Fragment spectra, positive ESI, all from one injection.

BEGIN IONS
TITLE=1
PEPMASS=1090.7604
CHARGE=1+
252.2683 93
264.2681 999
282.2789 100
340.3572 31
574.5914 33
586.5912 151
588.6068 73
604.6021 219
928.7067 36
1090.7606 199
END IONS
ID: [M+H-H2O]+ of C58H109NO18; a weak lead is CCCCCCCCCCCCCC=CC(O)C(COC1OC(COC2OC(CO)C(OC3OC(CO)C(O)C(O)C3O)C(O)C2O)C(O)C(O)C1O)NC(=O)CCCCCCCCCCCCCCCCCCCCC or something close to it. Eluted at 12.4 min. Energy setting: 25.
Chance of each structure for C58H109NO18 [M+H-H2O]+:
  CCCCCCCCCCCCCC=CC(O)C(COC1OC(CO)C(OC2OC(CO)C(OC3OC(CO)C(O)C(O)C3O)C(O)C2O)C(O)C1O)NC(=O)CCCCCCCCCCCCCCCCCCCCC (0.05)
  CCCCCCCCCCCCCC=CC(O)C(COC1OC(COC2OC(CO)C(OC3OC(CO)C(O)C(O)C3O)C(O)C2O)C(O)C(O)C1O)NC(=O)CCCCCCCCCCCCCCCCCCCCC (0.05)
  none of these (0.90)
Peak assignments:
  252.2683: C17H34N+
  264.2681: C18H34N+
  282.2789: C18H36NO+
  604.6021: C40H78NO2+
  1090.7606: precursor

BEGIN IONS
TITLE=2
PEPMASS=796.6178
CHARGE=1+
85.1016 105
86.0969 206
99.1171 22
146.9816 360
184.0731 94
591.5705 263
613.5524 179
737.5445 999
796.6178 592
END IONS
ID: Ion formula probably C44H88NNaO7P+. Eluted at 12.4 min. Energy setting: 25.
Peak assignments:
  85.1016: C6H13+
  86.0969: C5H12N+
  146.9816: C2H5NaO4P+
  613.5524: C39H74NaO3+
  737.5445: C41H79NaO7P+ (loss of C3H9N)
  796.6178: precursor

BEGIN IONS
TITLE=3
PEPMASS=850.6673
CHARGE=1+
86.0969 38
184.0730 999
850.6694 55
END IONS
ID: Likely the lipid PC O-42:5 (C50H92NO7P, [M+H]+). Eluted at 12.4 min. Energy setting: 25.
Peak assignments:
  184.0730: C5H15NO4P+
  850.6694: precursor

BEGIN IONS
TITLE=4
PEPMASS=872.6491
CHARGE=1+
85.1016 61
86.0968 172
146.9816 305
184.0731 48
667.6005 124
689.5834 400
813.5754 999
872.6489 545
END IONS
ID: Ion C50H92NNaO7P+, likely [M+Na]+ of C50H92NO7P; structure open. Eluted at 12.4 min. Energy setting: 25.
Peak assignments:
  85.1016: C6H13+
  86.0968: C5H12N+
  146.9816: C2H5NaO4P+
  667.6005: C43H80NaO3+
  813.5754: C47H83NaO7P+ (loss of C3H9N)
  872.6489: precursor

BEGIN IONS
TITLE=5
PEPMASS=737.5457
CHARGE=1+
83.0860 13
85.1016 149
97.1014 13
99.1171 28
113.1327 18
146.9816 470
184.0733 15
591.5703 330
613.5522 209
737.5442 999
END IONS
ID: Ion formula probably C43H78O7P+. This ion alone may not settle the call. Eluted at 12.4 min. Energy setting: 25.

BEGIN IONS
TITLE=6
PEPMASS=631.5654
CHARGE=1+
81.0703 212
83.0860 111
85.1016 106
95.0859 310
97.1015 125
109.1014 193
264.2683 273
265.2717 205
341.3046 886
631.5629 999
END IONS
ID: Ion C41H75O4+, likely [M+H-H2O]+ of C41H76O5; structure open. This scan alone may not settle the call. Eluted at 12.4 min. Energy setting: 25.
Peak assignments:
  81.0703: C6H9+
  83.0860: C6H11+
  85.1016: C6H13+
  95.0859: C7H11+
  97.1015: C7H13+
  109.1014: C8H13+
  341.3046: C21H41O3+
  631.5629: precursor

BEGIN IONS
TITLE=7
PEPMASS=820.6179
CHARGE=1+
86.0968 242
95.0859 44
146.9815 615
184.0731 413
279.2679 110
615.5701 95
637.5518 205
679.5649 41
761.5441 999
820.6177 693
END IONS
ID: Likely the lipid PC O-38:3 (C46H88NO7P, [M+Na]+). This ion alone may not settle the call. Eluted at 12.4 min. Energy setting: 25.
Peak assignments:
  86.0968: C5H12N+
  95.0859: C7H11+
  146.9815: C2H5NaO4P+
  279.2679: C19H35O+
  761.5441: C43H79NaO7P+ (loss of C3H9N)
  820.6177: precursor

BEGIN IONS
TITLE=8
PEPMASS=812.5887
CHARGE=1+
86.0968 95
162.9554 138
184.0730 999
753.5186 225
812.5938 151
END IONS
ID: A weak lead: PC O-36:1, C44H88NO7P, [M+K]+. This ion alone may not settle the call. Eluted at 12.4 min. Energy setting: 25.
Peak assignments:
  86.0968: C5H12N+
  162.9554: C2H5KO4P+
  753.5186: C41H79KO7P+ (loss of C3H9N)
  812.5938: precursor

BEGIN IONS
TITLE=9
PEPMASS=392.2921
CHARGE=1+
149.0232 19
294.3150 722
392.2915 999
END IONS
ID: Ion formula probably C20H43NO4P+. May be an in-source fragment. Eluted at 12.5 min. Energy setting: 25.
Peak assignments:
  294.3150: C20H40N+ (loss of H3PO4)
  392.2915: precursor

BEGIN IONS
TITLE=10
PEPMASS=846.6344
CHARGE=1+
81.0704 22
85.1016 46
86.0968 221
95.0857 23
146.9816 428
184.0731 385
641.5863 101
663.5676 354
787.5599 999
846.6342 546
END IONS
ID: Likely the lipid PC O-40:4 (C48H90NO7P, [M+Na]+). This ion alone may not settle the call. Eluted at 12.5 min. Energy setting: 25.
Peak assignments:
  85.1016: C6H13+
  86.0968: C5H12N+
  146.9816: C2H5NaO4P+
  787.5599: C45H81NaO7P+ (loss of C3H9N)
  846.6342: precursor

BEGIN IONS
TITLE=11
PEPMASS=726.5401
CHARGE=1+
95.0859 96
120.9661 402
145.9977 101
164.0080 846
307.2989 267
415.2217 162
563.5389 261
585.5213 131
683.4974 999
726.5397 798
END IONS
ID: Ion C39H78NNaO7P+, likely [M+Na]+ of C39H78NO7P; structure open. Eluted at 12.5 min. Energy setting: 25.
Peak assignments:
  95.0859: C7H11+
  145.9977: C2H6NNaO3P+
  164.0080: C2H8NNaO4P+
  307.2989: C21H39O+
  415.2217: C19H37NaO6P+
  585.5213: C37H70NaO3+
  683.4974: C37H73NaO7P+ (loss of C2H5N)
  726.5397: precursor

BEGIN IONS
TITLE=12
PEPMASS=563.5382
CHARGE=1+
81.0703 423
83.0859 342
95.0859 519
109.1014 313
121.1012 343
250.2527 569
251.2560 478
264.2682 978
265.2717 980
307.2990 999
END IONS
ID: Ion formula probably C37H71O3+. This ion alone may not settle the call. The spectrum may be mixed. Eluted at 12.5 min. Energy setting: 25.
Peak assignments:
  81.0703: C6H9+
  83.0859: C6H11+
  95.0859: C7H11+
  109.1014: C8H13+
  121.1012: C9H13+
  307.2990: C21H39O+

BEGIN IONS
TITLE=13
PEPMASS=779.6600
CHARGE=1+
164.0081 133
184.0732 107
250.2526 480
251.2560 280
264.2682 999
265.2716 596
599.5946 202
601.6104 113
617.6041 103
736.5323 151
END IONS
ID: [M+H-H2O]+ of HexCer 41:2;O2, C47H89NO8. What was isolated is the M+1 isotope of that ion. Eluted at 12.5 min. Energy setting: 25.

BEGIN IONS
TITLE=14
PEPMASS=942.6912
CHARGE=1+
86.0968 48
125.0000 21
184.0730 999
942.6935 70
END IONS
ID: Likely the lipid PC 48:8 (C56H96NO8P, [M+H]+). Eluted at 12.5 min. Energy setting: 25.
Peak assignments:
  86.0968: C5H12N+
  184.0730: C5H15NO4P+
  942.6935: precursor

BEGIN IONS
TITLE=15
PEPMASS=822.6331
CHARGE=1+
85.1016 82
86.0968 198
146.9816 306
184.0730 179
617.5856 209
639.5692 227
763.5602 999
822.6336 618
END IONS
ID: A weak lead: PC O-38:2, C46H90NO7P, [M+Na]+. Eluted at 12.5 min. Energy setting: 25.
Peak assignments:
  85.1016: C6H13+
  86.0968: C5H12N+
  146.9816: C2H5NaO4P+
  639.5692: C41H76NaO3+
  763.5602: C43H81NaO7P+ (loss of C3H9N)
  822.6336: precursor

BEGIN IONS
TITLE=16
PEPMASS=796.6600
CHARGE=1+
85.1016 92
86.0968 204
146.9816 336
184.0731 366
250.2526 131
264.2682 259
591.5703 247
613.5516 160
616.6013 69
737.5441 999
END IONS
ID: Small ions: 86.0968 C5H12N+, 85.1016 C6H13+. The spectrum may be mixed. Eluted at 12.5 min. Energy setting: 25.

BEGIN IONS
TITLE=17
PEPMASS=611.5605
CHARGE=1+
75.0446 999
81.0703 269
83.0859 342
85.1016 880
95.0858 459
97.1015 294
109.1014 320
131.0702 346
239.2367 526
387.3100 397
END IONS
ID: Ion formula probably C38H75O5+. Eluted at 12.5 min. Energy setting: 25.
Peak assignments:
  75.0446: C3H7O2+
  81.0703: C6H9+
  83.0859: C6H11+
  85.1016: C6H13+
  95.0858: C7H11+
  97.1015: C7H13+
  109.1014: C8H13+
  131.0702: C6H11O3+
  239.2367: C16H31O+
  387.3100: C22H43O5+

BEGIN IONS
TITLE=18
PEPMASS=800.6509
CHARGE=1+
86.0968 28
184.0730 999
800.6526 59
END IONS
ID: Likely the lipid PC O-38:2 (C46H90NO7P, [M+H]+). Eluted at 12.6 min. Energy setting: 25.
Peak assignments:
  184.0730: C5H15NO4P+
  800.6526: precursor

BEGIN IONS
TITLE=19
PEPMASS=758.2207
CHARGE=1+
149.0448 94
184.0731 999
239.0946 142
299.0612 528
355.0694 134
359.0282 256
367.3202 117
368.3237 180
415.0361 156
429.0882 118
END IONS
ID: Reads as siloxane background ion. Eluted at 12.6 min. Energy setting: 25.

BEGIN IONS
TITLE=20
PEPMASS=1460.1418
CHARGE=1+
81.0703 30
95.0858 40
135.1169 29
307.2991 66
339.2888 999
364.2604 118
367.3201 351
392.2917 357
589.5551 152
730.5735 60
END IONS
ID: Likely the lipid PE O-36:2 (C41H80NO7P, [2M+H]+). This ion alone may not settle the call. Eluted at 12.6 min. Energy setting: 25.
Peak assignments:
  95.0858: C7H11+
  307.2991: C21H39O+
  339.2888: C21H39O3+
  364.2604: C18H39NO4P+
  367.3201: C23H43O3+
  392.2917: C20H43NO4P+

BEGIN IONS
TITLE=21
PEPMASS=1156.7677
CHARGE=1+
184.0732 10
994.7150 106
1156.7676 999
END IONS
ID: Ion C60H111NNaO18+, likely [M+Na]+ of C60H111NO18; structure open. Eluted at 12.6 min. Energy setting: 25.
Chance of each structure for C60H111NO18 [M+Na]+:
  CCCCCCCCC=CCCCCCCCCCCCCCC(=O)NC(COC1OC(CO)C(OC2OC(CO)C(OC3OC(CO)C(O)C(O)C3O)C(O)C2O)C(O)C1O)C(O)C=CCCCCCCCCCCCCC (0.07)
  iGb3Cer d18:1/24:1, CCCCCCCCC=CCCCCCCCCCCCCCC(=O)NC(COC1OC(CO)C(OC2OC(CO)C(O)C(OC3OC(CO)C(O)C(O)C3O)C2O)C(O)C1O)C(O)C=CCCCCCCCCCCCCC (0.06)
  none of these (0.87)
Peak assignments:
  184.0732: C10H11NNaO+
  1156.7676: precursor

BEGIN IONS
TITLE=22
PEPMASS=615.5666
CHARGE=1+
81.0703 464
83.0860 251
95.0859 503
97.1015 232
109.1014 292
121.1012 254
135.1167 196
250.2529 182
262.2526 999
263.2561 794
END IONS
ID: Ion formula probably C41H75O3+. Eluted at 12.6 min. Energy setting: 25.
Chance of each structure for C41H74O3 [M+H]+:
  CCCCCC=CCC=CCCCCCCCCC1(CCCCCCCCC=CCC=CCCCCC)OCC(CCO)O1 (0.41)
  none of these (0.59)
Peak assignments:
  81.0703: C6H9+
  83.0860: C6H11+
  95.0859: C7H11+
  97.1015: C7H13+
  109.1014: C8H13+
  121.1012: C9H13+
  135.1167: C10H15+

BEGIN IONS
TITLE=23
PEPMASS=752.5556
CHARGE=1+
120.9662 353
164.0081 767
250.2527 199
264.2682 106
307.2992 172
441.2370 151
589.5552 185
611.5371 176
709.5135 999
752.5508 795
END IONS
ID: Precursor loses C2H8NO4P to 611.5371. Eluted at 12.6 min. Energy setting: 25.

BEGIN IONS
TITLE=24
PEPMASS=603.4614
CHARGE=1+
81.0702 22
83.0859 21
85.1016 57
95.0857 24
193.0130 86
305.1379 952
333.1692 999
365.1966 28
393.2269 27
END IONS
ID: [M+H]+ of C37H62O6; a weak lead is 1-O,4-O-didecyl 2-O-octyl benzene-1,2,4-tricarboxylate, CCCCCCCCCCOC(=O)c1ccc(C(=O)OCCCCCCCCCC)c(C(=O)OCCCCCCCC)c1 or something close to it. Eluted at 12.6 min. Energy setting: 25.
Chance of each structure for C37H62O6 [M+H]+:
  1-O,2-O-didecyl 4-O-octyl benzene-1,2,4-tricarboxylate, CCCCCCCCCCOC(=O)c1ccc(C(=O)OCCCCCCCC)cc1C(=O)OCCCCCCCCCC (0.18)
  2-O,4-O-didecyl 1-O-octyl benzene-1,2,4-tricarboxylate, CCCCCCCCCCOC(=O)c1ccc(C(=O)OCCCCCCCC)c(C(=O)OCCCCCCCCCC)c1 (0.09)
  1-O,4-O-didecyl 2-O-octyl benzene-1,2,4-tricarboxylate, CCCCCCCCCCOC(=O)c1ccc(C(=O)OCCCCCCCCCC)c(C(=O)OCCCCCCCC)c1 (0.09)
  none of these (0.64)
Peak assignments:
  85.1016: C6H13+
  193.0130: C9H5O5+
  305.1379: C17H21O5+
  333.1692: C19H25O5+

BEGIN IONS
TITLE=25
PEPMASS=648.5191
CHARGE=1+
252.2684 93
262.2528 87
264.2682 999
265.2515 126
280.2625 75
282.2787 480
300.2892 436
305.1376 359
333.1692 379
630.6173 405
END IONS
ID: Ion formula probably C39H70NO6+. Eluted at 12.6 min. Energy setting: 25.
Peak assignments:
  252.2684: C17H34N+
  262.2528: C18H32N+
  264.2682: C18H34N+
  282.2787: C18H36NO+
  300.2892: C18H38NO2+
  305.1376: C17H21O5+
  333.1692: C19H25O5+

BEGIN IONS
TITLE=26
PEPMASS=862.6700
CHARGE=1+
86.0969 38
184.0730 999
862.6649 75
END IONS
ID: Ion formula probably C51H93NO7P+. Class: Glycerophospholipids. Eluted at 12.6 min. Energy setting: 25.
Peak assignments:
  184.0730: C5H15NO4P+
  862.6649: precursor

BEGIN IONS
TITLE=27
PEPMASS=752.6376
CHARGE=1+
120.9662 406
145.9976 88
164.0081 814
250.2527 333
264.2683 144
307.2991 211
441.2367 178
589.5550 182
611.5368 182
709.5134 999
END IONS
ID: Unassigned. The spectrum may be mixed. Eluted at 12.6 min. Energy setting: 25.

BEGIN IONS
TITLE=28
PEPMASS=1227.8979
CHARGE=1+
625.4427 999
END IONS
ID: Ion formula probably C74H124NaO12+. This ion alone may not settle the call. Some main peaks are unassigned, so the spectrum may be mixed. Eluted at 12.6 min. Energy setting: 25.

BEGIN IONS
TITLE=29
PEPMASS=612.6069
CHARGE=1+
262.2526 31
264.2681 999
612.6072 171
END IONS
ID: Ion formula probably C42H78NO+. This ion alone may not settle the call. Eluted at 12.6 min. Energy setting: 25.
Peak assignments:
  264.2681: C18H34N+
  612.6072: precursor

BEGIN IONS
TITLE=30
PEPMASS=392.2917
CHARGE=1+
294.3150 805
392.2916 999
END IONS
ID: Ion formula probably C20H43NO4P+. May be an in-source fragment. Eluted at 12.6 min. Energy setting: 25.
Peak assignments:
  294.3150: C20H40N+ (loss of H3PO4)
  392.2916: precursor

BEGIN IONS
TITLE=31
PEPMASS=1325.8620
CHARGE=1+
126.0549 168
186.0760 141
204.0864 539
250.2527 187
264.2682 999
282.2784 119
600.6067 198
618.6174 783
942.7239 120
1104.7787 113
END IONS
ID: [M+H]+ of C67H124N2O23; a weak lead is GA1 d18:1/23:0, CCCCCCCCCCCCCC=CC(O)C(COC1OC(CO)C(OC2OC(CO)C(OC3OC(CO)C(O)C(OC4OC(CO)C(O)C(O)C4O)C3NC(C)=O)C(O)C2O)C(O)C1O)NC(=O)CCCCCCCCCCCCCCCCCCCCCC or something close to it. Eluted at 12.6 min. Energy setting: 25.
Chance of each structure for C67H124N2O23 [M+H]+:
  Gb4Cer d18:1/23:0, CCCCCCCCCCCCCC=CC(O)C(COC1OC(CO)C(OC2OC(CO)C(OC3OC(CO)C(O)C(OC4OC(CO)C(O)C(O)C4NC(C)=O)C3O)C(O)C2O)C(O)C1O)NC(=O)CCCCCCCCCCCCCCCCCCCCCC (0.18)
  iGb4Cer d18:1/23:0, CCCCCCCCCCCCCC=CC(O)C(COC1OC(CO)C(OC2OC(CO)C(O)C(OC3OC(CO)C(O)C(OC4OC(CO)C(O)C(O)C4NC(C)=O)C3O)C2O)C(O)C1O)NC(=O)CCCCCCCCCCCCCCCCCCCCCC (0.15)
  GA1 d18:1/23:0, CCCCCCCCCCCCCC=CC(O)C(COC1OC(CO)C(OC2OC(CO)C(OC3OC(CO)C(O)C(OC4OC(CO)C(O)C(O)C4O)C3NC(C)=O)C(O)C2O)C(O)C1O)NC(=O)CCCCCCCCCCCCCCCCCCCCCC (0.04)
  none of these (0.63)
Peak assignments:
  126.0549: C6H8NO2+
  186.0760: C8H12NO4+
  204.0864: C8H14NO5+
  250.2527: C17H32N+
  264.2682: C18H34N+
  282.2784: C18H36NO+
  942.7239: C53H100NO12+
  1104.7787: C59H110NO17+

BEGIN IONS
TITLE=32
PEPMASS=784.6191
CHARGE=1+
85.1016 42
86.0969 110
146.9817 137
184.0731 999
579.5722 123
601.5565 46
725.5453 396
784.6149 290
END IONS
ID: Ion C45H87NO7P+, likely [M+H]+ of C45H86NO7P; structure open. This scan alone may not settle the call. Eluted at 12.6 min. Energy setting: 25.
Peak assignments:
  85.1016: C6H13+
  86.0969: C5H12N+
  184.0731: C5H15NO4P+
  579.5722: C38H75O3+
  601.5565: C40H73O3+
  784.6149: precursor

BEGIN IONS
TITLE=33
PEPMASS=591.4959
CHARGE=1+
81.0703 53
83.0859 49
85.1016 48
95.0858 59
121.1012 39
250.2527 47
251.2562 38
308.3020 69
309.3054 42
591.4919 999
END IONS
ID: Small ions: 121.1012 C9H13+, 95.0858 C7H11+, 85.1016 C6H13+, 83.0859 C6H11+, 81.0703 C6H9+. Eluted at 12.6 min. Energy setting: 25.

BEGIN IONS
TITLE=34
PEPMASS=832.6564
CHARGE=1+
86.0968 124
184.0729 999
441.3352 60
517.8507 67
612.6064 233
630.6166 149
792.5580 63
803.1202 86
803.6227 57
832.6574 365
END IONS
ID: Ion formula probably C50H91NO6P+. This ion alone may not settle the call. Eluted at 12.6 min. Energy setting: 25.
Peak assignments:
  86.0968: C5H12N+
  184.0729: C5H15NO4P+
  612.6064: C42H78NO+
  832.6574: precursor

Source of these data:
Species: Homo sapiens
Acquired on: ABI Sciex 6600 TripleTOF
Genotype: circLARP2 knockout
Strain: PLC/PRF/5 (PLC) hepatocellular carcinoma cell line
Material: Cultured cells
Sample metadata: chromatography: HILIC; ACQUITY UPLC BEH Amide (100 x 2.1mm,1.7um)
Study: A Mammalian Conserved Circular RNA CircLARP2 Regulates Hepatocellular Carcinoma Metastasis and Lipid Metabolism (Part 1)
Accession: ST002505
